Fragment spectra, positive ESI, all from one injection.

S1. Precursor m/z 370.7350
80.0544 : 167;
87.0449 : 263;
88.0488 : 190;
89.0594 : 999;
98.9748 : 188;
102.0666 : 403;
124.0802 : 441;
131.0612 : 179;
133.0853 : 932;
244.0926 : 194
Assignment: By mass alone: 89.0594 C4H9O2+, 87.0449 C4H7O2+. Retention time: 213 s.

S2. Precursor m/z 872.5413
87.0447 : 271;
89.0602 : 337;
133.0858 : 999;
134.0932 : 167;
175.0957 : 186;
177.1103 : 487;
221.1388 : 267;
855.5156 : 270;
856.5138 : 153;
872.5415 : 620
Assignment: [M+NH4]+ of C38H78O20, probably OCCOCCOCCOCCOCCOCCOCCOCCOCCOCCOCCOCCOCCOCCOCCOCCOCCOCCOCCO. Confidence 0.73. Retention time: 227 s.
Peaks:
87.0447 = C4H7O2+
89.0602 = C4H9O2+ (*CCOCCO)
133.0858 = C6H13O3+ (*CCOCCOCCO)
175.0957 = C8H15O4+
221.1388 = C10H21O5+ (*CCOCCOCCOCCOCCO)
855.5156 = C38H79O20+ (loss of NH3)
856.5138 = C37H78NO20+ (loss of CH4)
872.5415 = C38H82NO20+ (precursor)
Possible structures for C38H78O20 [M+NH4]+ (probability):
73% OCCOCCOCCOCCOCCOCCOCCOCCOCCOCCOCCOCCOCCOCCOCCOCCOCCOCCOCCO
27% none of these

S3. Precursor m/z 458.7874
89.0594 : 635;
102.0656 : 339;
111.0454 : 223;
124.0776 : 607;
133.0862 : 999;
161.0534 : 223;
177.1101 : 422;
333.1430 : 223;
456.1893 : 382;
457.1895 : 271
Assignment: By mass alone: 111.0454 C6H7O2+, 89.0594 C4H9O2+. Retention time: 228 s.

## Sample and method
Sample origin: Homo sapiens
Mass spectrometer: maXis (Bruker Daltonics maXis series)
Preparation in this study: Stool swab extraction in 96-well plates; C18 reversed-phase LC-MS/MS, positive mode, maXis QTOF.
Material: human stool
Dose: dilution factor 100
Study: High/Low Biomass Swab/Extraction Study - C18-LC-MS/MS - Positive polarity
